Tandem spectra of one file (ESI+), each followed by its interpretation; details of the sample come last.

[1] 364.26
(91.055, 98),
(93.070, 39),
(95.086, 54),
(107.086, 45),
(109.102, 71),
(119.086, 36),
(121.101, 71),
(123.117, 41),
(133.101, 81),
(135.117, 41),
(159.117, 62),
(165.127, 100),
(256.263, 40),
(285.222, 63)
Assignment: Fragments with one fitting formula: 165.127 C11H17O+, 159.117 C12H15+, 119.086 C9H11+, 109.102 C8H13+, 107.086 C8H11+, 95.086 C7H11+, 93.070 C7H9+, 91.055 C7H7+. Formula: undetermined. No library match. Observed at 5.2 min.

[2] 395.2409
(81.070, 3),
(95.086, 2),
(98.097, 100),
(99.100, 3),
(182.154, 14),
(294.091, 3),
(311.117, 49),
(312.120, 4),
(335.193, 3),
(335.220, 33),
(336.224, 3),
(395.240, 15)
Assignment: Fragments with one fitting formula: 98.097 C6H12N+. Formula: undetermined. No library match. Observed at 5.6 min.

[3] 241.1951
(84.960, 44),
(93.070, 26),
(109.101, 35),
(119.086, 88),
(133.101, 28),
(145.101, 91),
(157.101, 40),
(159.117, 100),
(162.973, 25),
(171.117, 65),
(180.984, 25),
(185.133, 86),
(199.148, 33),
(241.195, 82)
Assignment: Fragments with one fitting formula: 171.117 C13H15+, 159.117 C12H15+, 157.101 C12H13+, 145.101 C11H13+, 119.086 C9H11+, 109.101 C8H13+, 93.070 C7H9+. Formula: undetermined. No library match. Observed at 5.3 min.

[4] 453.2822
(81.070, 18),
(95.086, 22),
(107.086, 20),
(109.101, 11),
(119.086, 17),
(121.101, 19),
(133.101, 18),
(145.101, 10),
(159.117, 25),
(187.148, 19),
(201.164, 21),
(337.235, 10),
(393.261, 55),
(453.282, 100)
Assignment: Fragments with one fitting formula: 159.117 C12H15+, 145.101 C11H13+, 119.086 C9H11+, 109.101 C8H13+, 107.086 C8H11+, 95.086 C7H11+, 81.070 C6H9+. Formula: undetermined. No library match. Observed at 5.2 min.

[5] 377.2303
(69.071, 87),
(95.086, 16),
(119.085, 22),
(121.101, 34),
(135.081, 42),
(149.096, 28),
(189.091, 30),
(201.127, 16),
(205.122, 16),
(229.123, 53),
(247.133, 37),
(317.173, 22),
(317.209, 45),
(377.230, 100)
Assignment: Fragments with one fitting formula: 149.096 C10H13O+, 135.081 C9H11O+, 119.085 C9H11+, 95.086 C7H11+, 69.071 C5H9+. Formula: undetermined. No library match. Observed at 5.1 min.

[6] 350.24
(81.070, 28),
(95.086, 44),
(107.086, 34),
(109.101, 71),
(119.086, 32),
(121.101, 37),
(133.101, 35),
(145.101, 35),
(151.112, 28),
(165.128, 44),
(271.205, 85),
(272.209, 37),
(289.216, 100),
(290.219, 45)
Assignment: Ion formula probably C21H33O4+. What was isolated is the M+1 isotope of that ion. Estimated probability 0.89. Observed at 5.2 min.

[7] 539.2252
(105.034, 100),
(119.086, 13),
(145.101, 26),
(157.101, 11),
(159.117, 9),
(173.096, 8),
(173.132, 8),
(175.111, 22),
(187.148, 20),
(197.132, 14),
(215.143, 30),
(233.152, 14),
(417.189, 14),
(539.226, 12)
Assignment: Fragments with one fitting formula: 173.132 C13H17+, 159.117 C12H15+, 157.101 C12H13+, 145.101 C11H13+, 119.086 C9H11+. Formula: undetermined. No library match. Observed at 5.6 min.

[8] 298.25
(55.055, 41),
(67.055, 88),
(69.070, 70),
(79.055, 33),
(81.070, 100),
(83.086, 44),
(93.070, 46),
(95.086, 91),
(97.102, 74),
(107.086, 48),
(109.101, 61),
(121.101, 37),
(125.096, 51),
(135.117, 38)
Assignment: Fragments with one fitting formula: 125.096 C8H13O+, 109.101 C8H13+, 107.086 C8H11+, 97.102 C7H13+, 95.086 C7H11+, 93.070 C7H9+, 83.086 C6H11+, 81.070 C6H9+, 79.055 C6H7+, 69.070 C5H9+, 67.055 C5H7+. Formula: undetermined. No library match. Observed at 5.0 min.

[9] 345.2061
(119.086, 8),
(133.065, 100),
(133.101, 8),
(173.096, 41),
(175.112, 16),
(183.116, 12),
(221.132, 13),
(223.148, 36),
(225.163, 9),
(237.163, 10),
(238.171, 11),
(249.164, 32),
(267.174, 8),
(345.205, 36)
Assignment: Fragments with one fitting formula: 119.086 C9H11+. Formula: undetermined. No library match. Observed at 5.1 min.

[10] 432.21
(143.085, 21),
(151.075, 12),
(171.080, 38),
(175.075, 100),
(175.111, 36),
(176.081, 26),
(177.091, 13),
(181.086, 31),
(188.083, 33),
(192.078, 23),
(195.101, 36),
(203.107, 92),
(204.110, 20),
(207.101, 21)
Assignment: Ion formula C24H31O7+; adduct and structure open. What was isolated is the M+1 isotope of that ion. Estimated probability 0.91. Observed at 5.3 min.

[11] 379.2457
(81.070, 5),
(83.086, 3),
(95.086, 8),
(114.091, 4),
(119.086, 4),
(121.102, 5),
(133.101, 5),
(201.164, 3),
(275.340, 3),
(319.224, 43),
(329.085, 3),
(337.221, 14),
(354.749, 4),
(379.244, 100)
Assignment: Fragments with one fitting formula: 119.086 C9H11+, 114.091 C6H12NO+, 95.086 C7H11+, 83.086 C6H11+, 81.070 C6H9+. Formula: undetermined. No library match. Observed at 5.4 min.

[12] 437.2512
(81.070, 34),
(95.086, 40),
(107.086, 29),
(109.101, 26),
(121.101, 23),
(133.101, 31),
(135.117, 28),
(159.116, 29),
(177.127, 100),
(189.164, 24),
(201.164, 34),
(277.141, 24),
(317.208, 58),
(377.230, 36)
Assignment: Fragments with one fitting formula: 159.116 C12H15+, 109.101 C8H13+, 107.086 C8H11+, 95.086 C7H11+, 81.070 C6H9+. Formula: undetermined. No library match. Observed at 5.0 min.

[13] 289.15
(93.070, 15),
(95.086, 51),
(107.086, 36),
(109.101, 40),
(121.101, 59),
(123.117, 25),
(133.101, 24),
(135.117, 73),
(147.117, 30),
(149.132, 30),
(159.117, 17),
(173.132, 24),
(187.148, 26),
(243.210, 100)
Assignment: Formula: undetermined. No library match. Observed at 5.6 min.

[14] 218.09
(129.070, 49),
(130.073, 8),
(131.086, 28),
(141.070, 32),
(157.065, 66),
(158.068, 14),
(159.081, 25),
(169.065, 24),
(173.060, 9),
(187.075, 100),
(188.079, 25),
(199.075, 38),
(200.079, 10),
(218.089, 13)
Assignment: Ion formula probably C13H13O3+. What was isolated is the M+1 isotope of that ion. Estimated probability 0.74. Observed at 5.1 min.

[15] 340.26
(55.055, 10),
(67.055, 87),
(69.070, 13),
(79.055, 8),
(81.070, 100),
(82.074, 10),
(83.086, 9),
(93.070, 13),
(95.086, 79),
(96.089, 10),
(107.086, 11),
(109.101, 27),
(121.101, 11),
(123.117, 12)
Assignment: Fragments with one fitting formula: 109.101 C8H13+, 107.086 C8H11+, 95.086 C7H11+, 93.070 C7H9+, 83.086 C6H11+, 81.070 C6H9+, 79.055 C6H7+, 69.070 C5H9+, 67.055 C5H7+, 55.055 C4H7+. Formula: undetermined. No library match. Observed at 5.4 min.

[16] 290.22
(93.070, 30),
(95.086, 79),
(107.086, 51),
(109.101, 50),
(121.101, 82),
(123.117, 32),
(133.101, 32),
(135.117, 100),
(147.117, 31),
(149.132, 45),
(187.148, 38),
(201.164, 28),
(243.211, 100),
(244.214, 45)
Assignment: Ion formula probably C19H29O2+. What was isolated is the M+1 isotope of that ion. Estimated probability 0.82. Observed at 5.5 min.

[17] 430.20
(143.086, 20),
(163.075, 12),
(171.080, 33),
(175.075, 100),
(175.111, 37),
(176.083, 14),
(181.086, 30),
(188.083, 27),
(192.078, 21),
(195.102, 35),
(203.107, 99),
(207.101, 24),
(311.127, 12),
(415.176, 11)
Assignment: Fragments with one fitting formula: 143.086 C11H11+. Formula: undetermined. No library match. Observed at 5.3 min.

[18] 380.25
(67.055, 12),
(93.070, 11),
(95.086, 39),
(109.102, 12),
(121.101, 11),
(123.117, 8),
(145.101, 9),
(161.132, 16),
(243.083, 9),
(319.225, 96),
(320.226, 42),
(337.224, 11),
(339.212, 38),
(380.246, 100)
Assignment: Ion formula probably C20H36NaO5+. What was isolated is the M+1 isotope of that ion. Estimated probability 0.64. Observed at 5.4 min.

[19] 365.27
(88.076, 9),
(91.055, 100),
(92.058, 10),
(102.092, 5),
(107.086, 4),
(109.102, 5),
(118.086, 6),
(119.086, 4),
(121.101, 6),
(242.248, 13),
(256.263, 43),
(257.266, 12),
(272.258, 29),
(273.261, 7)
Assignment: Fragments with one fitting formula: 118.086 C5H12NO2+, 102.092 C5H12NO+, 91.055 C7H7+, 88.076 C4H10NO+. Formula: undetermined. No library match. Observed at 5.0 min.

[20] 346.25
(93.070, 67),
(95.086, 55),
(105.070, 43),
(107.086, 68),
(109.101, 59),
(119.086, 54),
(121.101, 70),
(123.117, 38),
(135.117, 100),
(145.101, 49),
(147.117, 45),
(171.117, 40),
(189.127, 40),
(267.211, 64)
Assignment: Fragments with one fitting formula: 171.117 C13H15+, 145.101 C11H13+, 119.086 C9H11+, 109.101 C8H13+, 107.086 C8H11+, 105.070 C8H9+, 95.086 C7H11+, 93.070 C7H9+. Formula: undetermined. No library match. Observed at 5.0 min.

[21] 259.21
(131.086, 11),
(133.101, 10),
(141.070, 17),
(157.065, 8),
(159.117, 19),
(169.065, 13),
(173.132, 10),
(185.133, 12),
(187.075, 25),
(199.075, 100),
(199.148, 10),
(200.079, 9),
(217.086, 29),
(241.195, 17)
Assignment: Formula: undetermined. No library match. Observed at 5.3 min.

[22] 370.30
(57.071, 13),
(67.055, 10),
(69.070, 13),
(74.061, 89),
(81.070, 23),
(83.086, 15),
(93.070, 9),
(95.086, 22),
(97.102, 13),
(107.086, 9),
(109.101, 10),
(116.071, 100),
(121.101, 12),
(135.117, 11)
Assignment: Fragments with one fitting formula: 116.071 C5H10NO2+, 109.101 C8H13+, 107.086 C8H11+, 97.102 C7H13+, 95.086 C7H11+, 93.070 C7H9+, 83.086 C6H11+, 81.070 C6H9+, 74.061 C3H8NO+, 69.070 C5H9+, 67.055 C5H7+. Formula: undetermined. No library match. Observed at 5.6 min.

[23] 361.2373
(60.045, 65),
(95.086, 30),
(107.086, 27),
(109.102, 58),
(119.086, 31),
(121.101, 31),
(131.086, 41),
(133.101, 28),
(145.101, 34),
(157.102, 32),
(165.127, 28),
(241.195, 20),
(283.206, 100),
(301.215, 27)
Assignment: Fragments with one fitting formula: 157.102 C12H13+, 145.101 C11H13+, 131.086 C10H11+, 119.086 C9H11+, 109.102 C8H13+, 107.086 C8H11+, 95.086 C7H11+. Formula: undetermined. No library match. Observed at 5.5 min.

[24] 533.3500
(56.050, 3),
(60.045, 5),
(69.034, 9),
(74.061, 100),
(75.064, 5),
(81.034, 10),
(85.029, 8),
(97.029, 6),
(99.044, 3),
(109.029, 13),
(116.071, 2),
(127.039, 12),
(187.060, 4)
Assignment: Fragments with one fitting formula: 127.039 C6H7O3+, 109.029 C6H5O2+, 97.029 C5H5O2+, 85.029 C4H5O2+, 81.034 C5H5O+, 74.061 C3H8NO+, 69.034 C4H5O+. Formula: undetermined. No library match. Observed at 5.1 min.

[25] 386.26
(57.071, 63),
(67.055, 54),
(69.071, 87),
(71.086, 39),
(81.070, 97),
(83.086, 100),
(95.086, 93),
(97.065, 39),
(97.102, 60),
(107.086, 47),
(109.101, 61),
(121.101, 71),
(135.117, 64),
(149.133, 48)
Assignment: Fragments with one fitting formula: 149.133 C11H17+, 109.101 C8H13+, 107.086 C8H11+, 97.102 C7H13+, 97.065 C6H9O+, 95.086 C7H11+, 83.086 C6H11+, 81.070 C6H9+, 71.086 C5H11+, 69.071 C5H9+, 67.055 C5H7+. Formula: undetermined. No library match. Observed at 5.5 min.

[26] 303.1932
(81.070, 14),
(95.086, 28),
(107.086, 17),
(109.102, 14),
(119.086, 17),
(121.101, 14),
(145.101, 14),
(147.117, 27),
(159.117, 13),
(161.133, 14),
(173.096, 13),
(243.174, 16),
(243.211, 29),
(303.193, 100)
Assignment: Fragments with one fitting formula: 161.133 C12H17+, 119.086 C9H11+, 109.102 C8H13+, 107.086 C8H11+, 95.086 C7H11+, 81.070 C6H9+. Formula: undetermined. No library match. Observed at 5.1 min.

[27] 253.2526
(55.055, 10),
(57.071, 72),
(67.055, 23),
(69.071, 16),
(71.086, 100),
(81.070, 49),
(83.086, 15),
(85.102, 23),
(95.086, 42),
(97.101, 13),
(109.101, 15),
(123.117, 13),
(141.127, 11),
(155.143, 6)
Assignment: Fragments with one fitting formula: 155.143 C10H19O+, 141.127 C9H17O+, 109.101 C8H13+, 97.101 C7H13+, 95.086 C7H11+, 85.102 C6H13+, 83.086 C6H11+, 81.070 C6H9+, 71.086 C5H11+, 69.071 C5H9+, 67.055 C5H7+, 55.055 C4H7+. Formula: undetermined. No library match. Observed at 5.4 min.

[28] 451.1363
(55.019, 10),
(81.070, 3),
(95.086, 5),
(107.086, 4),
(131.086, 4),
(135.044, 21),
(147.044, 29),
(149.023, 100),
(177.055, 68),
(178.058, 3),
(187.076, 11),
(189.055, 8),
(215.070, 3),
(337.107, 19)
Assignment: Formula: undetermined. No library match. Observed at 5.1 min.

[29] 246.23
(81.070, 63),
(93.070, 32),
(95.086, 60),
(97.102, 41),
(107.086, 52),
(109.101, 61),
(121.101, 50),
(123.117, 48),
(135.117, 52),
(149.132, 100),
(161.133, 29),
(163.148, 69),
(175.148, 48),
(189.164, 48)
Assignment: Ion formula C18H29+; adduct and structure open. What was isolated is the M+1 isotope of that ion. Estimated probability 0.93. Observed at 5.3 min.

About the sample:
Organism or sample type: Euphorbiaceae
MS platform: Q-Exactive Plus
Preparation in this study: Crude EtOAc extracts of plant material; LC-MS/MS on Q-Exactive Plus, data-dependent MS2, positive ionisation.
Method: Q-Exactive Plus, ddMS2, positive mode
Material: plant crude extract
Setting: New Caledonia
Extract: ethyl acetate
Project: New Caledonian Euphorbiaceae part2
Repository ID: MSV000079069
